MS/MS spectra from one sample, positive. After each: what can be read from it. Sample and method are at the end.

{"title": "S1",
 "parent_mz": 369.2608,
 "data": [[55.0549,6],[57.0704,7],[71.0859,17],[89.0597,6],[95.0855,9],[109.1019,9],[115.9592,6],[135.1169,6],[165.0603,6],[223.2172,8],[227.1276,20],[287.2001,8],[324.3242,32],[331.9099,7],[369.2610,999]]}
Composition C19H38NaO5+; not identified further. Another ion of the same compound would help confirm this. Retention time: 14.1 min. Collision energy 30.

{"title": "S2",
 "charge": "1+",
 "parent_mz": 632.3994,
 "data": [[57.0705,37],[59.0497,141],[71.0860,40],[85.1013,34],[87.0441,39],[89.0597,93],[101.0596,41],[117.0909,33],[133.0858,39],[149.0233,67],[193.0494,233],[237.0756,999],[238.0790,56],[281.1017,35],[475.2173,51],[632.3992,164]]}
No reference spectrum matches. No confident formula. By mass alone: 89.0597 C4H9O2+, 59.0497 C3H7O+. Retention time: 14.1 min. Collision energy 30.

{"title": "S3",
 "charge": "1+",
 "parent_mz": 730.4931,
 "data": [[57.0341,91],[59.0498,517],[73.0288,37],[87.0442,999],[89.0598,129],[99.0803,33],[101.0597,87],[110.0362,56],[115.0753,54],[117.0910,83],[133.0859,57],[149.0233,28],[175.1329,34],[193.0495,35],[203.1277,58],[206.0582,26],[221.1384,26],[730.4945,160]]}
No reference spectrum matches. Candidate ion formulas, none certain: C39H72NO9S+ 0.36. By mass alone: 101.0597 C5H9O2+, 89.0598 C4H9O2+, 87.0442 C4H7O2+, 59.0498 C3H7O+, 57.0341 C3H5O+. Retention time: 14.1 min. Collision energy 30.

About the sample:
MS platform: Thermo Scientific Q Exactive Plus
Accession: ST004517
